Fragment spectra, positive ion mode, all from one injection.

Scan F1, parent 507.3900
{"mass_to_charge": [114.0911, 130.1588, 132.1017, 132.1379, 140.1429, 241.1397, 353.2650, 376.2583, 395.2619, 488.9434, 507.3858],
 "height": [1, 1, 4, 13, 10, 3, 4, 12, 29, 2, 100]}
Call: Low-mass fragments fit 140.1429 C9H18N+, 132.1379 C7H18NO+. RT 499 s.

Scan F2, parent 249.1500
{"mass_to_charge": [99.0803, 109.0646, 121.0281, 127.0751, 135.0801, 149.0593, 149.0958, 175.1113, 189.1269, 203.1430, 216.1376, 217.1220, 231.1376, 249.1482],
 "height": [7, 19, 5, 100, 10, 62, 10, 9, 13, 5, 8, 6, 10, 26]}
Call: C15H21O3+; most likely C15H20O3 as [M+H]+. No structure assigned. RT 523 s.
Peaks:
- 99.0803 C6H11O+
- 109.0646 C7H9O+
- 121.0281 C7H5O2+
- 127.0751 C7H11O2+
- 135.0801 C9H11O+
- 149.0593 C9H9O2+
- 149.0958 C10H13O+
- 175.1113 C12H15O+
- 189.1269 C13H17O+
- 203.1430 C14H19O+
- 217.1220 C14H17O2+
- 231.1376 C15H19O2+
- 249.1482 precursor

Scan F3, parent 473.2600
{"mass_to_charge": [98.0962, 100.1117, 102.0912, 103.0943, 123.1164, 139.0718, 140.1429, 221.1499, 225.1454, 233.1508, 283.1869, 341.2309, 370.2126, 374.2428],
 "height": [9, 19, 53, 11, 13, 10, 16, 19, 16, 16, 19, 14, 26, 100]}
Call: Low-mass fragments fit 140.1429 C9H18N+, 123.1164 C9H15+, 100.1117 C6H14N+, 98.0962 C6H12N+. RT 531 s.

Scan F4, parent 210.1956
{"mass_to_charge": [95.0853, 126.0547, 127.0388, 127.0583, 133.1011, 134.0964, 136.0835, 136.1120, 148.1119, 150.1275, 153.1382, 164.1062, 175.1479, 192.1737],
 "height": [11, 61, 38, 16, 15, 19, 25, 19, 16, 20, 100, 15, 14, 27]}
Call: C12H24N3+; most likely C12H23N3 as [M+H]+. No structure assigned. RT 538 s.

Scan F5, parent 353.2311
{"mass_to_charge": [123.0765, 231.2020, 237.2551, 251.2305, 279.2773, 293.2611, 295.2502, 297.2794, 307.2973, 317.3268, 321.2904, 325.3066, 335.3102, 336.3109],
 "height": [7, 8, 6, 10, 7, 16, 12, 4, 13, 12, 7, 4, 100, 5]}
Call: Ion formula C20H33O5+; adduct and structure open. This scan alone may not settle the call. Much of the strong signal is not assigned to this ion. RT 543 s.

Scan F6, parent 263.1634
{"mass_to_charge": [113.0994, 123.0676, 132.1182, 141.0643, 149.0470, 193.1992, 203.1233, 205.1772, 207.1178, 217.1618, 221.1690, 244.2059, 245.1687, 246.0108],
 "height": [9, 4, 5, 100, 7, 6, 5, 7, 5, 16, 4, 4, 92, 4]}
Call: Ion formula C16H23O3+; adduct and structure open. This scan alone may not settle the call. Much of the strong signal is not assigned to this ion. RT 547 s.

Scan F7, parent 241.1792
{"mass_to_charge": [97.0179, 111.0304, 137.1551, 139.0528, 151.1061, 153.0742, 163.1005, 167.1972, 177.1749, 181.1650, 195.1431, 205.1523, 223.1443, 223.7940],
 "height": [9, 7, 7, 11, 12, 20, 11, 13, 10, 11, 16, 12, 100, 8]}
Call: Ion formula C14H25O3+; adduct and structure open. This scan alone may not settle the call. Much of the strong signal is not assigned to this ion. RT 550 s.

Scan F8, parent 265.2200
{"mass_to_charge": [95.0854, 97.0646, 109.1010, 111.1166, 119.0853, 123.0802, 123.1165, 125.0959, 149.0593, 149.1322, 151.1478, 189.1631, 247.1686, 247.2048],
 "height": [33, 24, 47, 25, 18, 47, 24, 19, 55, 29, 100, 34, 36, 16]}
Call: Unassigned. RT 551 s.

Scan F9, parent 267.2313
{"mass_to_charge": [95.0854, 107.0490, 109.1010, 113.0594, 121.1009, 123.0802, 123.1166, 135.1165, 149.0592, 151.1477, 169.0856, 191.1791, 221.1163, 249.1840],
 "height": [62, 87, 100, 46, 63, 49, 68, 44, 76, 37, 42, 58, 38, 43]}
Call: C17H31O2+; most likely C17H30O2 as [M+H]+. No structure assigned. RT 552 s.
Peaks:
- 95.0854 C7H11+
- 107.0490 C7H7O+
- 109.1010 C8H13+
- 113.0594 C6H9O2+
- 121.1009 C9H13+
- 123.0802 C8H11O+
- 123.1166 C9H15+
- 135.1165 C10H15+
- 151.1477 C11H19+
- 191.1791 C14H23+

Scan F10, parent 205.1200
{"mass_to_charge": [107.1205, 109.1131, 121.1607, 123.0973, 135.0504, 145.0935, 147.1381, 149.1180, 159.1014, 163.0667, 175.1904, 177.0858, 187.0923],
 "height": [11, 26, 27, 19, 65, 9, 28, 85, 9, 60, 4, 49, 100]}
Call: Tentative composition C13H17O2+. This scan alone may not settle the call. Much of the strong signal is not assigned to this ion. RT 553 s.

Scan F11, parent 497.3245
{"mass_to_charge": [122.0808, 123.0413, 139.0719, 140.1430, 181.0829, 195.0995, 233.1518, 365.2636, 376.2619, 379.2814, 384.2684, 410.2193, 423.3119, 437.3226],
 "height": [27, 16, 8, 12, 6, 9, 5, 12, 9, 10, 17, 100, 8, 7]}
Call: Low-mass fragments fit 140.1430 C9H18N+, 122.0808 C4H12NO3+. RT 562 s.

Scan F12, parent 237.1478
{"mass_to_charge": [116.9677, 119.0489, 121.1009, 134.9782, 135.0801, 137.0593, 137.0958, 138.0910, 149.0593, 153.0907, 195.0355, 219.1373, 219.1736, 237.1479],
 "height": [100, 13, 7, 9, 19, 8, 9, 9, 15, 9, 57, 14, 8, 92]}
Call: C14H21O3+; most likely C14H20O3 as [M+H]+. No structure assigned. RT 566 s.

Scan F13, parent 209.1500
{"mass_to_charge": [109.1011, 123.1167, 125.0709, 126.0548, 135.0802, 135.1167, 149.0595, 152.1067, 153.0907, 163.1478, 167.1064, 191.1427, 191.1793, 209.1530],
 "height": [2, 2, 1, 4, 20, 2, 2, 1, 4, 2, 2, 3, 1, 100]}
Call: C13H21O2+; most likely C13H20O2 as [M+H]+. No structure assigned. RT 567 s.
Peaks:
- 109.1011 C8H13+
- 123.1167 C9H15+
- 135.0802 C9H11O+
- 135.1167 C10H15+
- 153.0907 C9H13O2+
- 163.1478 C12H19+
- 167.1064 C10H15O2+
- 191.1427 C13H19O+
- 209.1530 precursor

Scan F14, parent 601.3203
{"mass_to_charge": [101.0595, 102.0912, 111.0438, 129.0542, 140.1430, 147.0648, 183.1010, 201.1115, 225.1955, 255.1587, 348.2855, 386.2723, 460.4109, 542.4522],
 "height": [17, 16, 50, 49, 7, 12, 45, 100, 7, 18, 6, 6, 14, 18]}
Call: Likely (AA-BD)3 cyclic, O=C1CCCCC(=O)OCCCCOC(=O)CCCCC(=O)OCCCCOC(=O)CCCCC(=O)OCCCCO1 (C30H48O12, [M+H]+). Likely class: Carboxylic acids and derivatives. RT 568 s.
Peaks:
- 101.0595 C5H9O2+
- 111.0438 C6H7O2+
- 129.0542 C6H9O3+
- 147.0648 C6H11O4+
- 183.1010 C10H15O3+
- 201.1115 C10H17O4+
- 255.1587 C14H23O4+
Structure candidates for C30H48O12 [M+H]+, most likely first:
- (AA-BD)3 cyclic, O=C1CCCCC(=O)OCCCCOC(=O)CCCCC(=O)OCCCCOC(=O)CCCCC(=O)OCCCCO1 (0.78)
- none of these (0.22)

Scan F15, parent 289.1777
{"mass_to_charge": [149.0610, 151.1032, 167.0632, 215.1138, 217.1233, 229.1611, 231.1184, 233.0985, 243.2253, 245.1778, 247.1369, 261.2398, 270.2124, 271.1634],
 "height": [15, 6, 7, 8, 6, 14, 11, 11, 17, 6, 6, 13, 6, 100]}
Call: Tentative composition C18H25O3+. This spectrum alone may not be enough to confirm it. RT 570 s.

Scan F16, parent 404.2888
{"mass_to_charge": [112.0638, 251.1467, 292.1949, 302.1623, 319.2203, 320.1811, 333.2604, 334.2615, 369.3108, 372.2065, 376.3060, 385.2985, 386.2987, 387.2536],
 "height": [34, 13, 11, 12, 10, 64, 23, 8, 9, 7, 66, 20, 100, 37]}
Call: Ion formula C23H38N3O3+; adduct and structure open. This scan alone may not settle the call. Much of the strong signal is not assigned to this ion. RT 572 s.

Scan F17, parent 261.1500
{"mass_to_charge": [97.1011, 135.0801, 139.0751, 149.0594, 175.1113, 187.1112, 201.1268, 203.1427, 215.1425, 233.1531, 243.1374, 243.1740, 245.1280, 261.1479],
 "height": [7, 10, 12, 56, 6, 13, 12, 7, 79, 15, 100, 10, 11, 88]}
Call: Probably not a sample metabolite as such: calcium adduct ion, CaC13H23N3+. RT 581 s.

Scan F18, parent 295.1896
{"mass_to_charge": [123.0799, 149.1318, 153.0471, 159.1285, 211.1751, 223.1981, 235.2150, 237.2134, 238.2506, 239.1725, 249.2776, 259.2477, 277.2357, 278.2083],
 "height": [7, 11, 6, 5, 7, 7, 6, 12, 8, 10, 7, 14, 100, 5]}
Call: Tentative composition C17H27O4+. This scan alone may not settle the call. Much of the strong signal is not assigned to this ion. RT 582 s.

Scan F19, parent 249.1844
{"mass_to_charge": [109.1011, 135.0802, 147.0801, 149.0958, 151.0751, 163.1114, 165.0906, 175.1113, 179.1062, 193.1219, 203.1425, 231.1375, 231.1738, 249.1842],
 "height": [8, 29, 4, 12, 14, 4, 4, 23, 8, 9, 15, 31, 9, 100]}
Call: C16H25O2+; most likely C16H24O2 as [M+H]+. No structure assigned. RT 583 s.
Peaks:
- 109.1011 C8H13+
- 135.0802 C9H11O+
- 147.0801 C10H11O+
- 149.0958 C10H13O+
- 151.0751 C9H11O2+
- 163.1114 C11H15O+
- 165.0906 C10H13O2+
- 175.1113 C12H15O+
- 179.1062 C11H15O2+
- 193.1219 C12H17O2+
- 203.1425 C14H19O+
- 231.1738 C16H23O+
- 249.1842 precursor

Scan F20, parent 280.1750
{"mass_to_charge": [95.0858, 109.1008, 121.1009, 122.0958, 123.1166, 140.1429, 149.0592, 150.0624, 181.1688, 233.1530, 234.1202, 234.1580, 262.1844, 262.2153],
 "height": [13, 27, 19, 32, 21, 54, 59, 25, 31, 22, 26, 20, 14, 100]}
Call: Low-mass fragments fit 140.1429 C9H18N+, 95.0858 C7H11+. RT 590 s.

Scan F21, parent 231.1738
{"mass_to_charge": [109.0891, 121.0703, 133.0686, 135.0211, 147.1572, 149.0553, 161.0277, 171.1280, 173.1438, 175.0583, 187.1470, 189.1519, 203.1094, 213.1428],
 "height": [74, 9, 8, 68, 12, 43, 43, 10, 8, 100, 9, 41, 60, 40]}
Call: Ion formula C16H23O+; adduct and structure open. This scan alone may not settle the call. Much of the strong signal is not assigned to this ion. RT 593 s.

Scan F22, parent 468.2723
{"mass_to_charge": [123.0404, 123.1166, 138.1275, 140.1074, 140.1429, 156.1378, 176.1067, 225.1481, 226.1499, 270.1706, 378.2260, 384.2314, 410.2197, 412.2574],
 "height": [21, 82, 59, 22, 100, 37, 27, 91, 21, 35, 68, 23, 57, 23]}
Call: Low-mass fragments fit 140.1429 C9H18N+, 140.1074 C8H14NO+, 138.1275 C9H16N+, 123.1166 C9H15+. RT 595 s.

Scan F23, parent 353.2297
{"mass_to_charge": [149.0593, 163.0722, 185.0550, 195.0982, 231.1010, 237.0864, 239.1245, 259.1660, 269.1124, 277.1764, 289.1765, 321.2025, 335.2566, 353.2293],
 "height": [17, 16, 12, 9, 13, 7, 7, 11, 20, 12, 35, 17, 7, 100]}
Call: No annotation. RT 600 s.

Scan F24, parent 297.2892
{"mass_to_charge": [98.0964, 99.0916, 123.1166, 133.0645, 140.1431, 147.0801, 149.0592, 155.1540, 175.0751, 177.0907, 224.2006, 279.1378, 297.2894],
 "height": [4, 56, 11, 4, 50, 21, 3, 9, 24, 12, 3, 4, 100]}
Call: C18H37N2O+; most likely C18H36N2O as [M+H]+. No structure assigned. RT 605 s.
Peaks:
- 98.0964 C6H12N+
- 99.0916 C5H11N2+
- 123.1166 C9H15+
- 140.1431 C9H18N+
- 155.1540 C9H19N2+
- 224.2006 C14H26NO+
- 297.2894 precursor
Structure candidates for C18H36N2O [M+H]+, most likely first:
- N-(2,2,6,6-tetramethylpiperidin-4-yl)nonanamide, CCCCCCCCC(=O)NC1CC(C)(C)NC(C)(C)C1 (0.16)
- CC1(C)CC(OC2CC(C)(C)NC(C)(C)C2)CC(C)(C)N1 (0.14)
- CC1(C)CCCC(C)(C)N1N1C(C)(C)CC(O)CC1(C)C (0.10)
- none of these (0.60)

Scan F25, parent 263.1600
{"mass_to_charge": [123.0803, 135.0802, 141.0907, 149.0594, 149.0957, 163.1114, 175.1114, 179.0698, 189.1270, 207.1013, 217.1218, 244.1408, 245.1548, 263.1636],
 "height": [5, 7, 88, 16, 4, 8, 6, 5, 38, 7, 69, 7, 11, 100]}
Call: C16H23O3+; most likely C16H22O3 as [M+H]+. No structure assigned. RT 606 s.
Peaks:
- 123.0803 C8H11O+
- 135.0802 C9H11O+
- 141.0907 C8H13O2+
- 149.0594 C9H9O2+
- 149.0957 C10H13O+
- 163.1114 C11H15O+
- 175.1114 C12H15O+
- 179.0698 C10H11O3+
- 189.1270 C13H17O+
- 207.1013 C12H15O3+
- 217.1218 C14H17O2+
- 263.1636 precursor

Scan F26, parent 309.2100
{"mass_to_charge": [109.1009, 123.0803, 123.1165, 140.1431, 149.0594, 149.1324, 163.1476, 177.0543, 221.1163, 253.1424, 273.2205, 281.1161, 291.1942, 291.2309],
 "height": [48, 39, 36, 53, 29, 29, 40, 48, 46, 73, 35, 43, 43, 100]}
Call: Low-mass fragments fit 163.1476 C12H19+, 149.1324 C11H17+, 140.1431 C9H18N+, 123.1165 C9H15+, 109.1009 C8H13+. RT 609 s.

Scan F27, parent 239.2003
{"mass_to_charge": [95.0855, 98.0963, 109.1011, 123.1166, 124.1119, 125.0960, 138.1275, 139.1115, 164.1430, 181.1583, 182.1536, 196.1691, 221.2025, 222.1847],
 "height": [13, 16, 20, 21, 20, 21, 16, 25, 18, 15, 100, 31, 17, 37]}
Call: C15H27O2+; most likely C15H26O2 as [M+H]+. No structure assigned. RT 613 s.

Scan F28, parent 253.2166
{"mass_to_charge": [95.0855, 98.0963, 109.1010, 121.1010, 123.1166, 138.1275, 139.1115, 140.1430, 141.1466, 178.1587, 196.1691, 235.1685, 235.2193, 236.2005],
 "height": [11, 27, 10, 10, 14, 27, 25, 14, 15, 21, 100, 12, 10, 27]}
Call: Low-mass fragments fit 123.1166 C9H15+, 121.1010 C9H13+, 109.1010 C8H13+, 95.0855 C7H11+. RT 619 s.

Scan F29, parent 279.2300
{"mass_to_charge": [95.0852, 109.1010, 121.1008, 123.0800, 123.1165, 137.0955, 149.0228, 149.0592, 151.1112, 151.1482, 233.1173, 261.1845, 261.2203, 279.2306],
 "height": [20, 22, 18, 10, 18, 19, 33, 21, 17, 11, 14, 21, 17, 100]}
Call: Ion formula C18H31O2+; adduct and structure open. RT 620 s.
Peaks:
- 95.0852 C7H11+
- 109.1010 C8H13+
- 121.1008 C9H13+
- 123.0800 C8H11O+
- 123.1165 C9H15+
- 137.0955 C9H13O+
- 151.1112 C10H15O+
- 151.1482 C11H19+
- 261.2203 C18H29O+
- 279.2306 precursor

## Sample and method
Organism or sample type: Homo sapiens
MS platform: LTQ Orbitrap Velos
Method: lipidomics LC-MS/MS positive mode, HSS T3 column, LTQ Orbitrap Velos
Treatment: mock infection
Material: primary human airway epithelial cells
Time: 0 h
Dataset: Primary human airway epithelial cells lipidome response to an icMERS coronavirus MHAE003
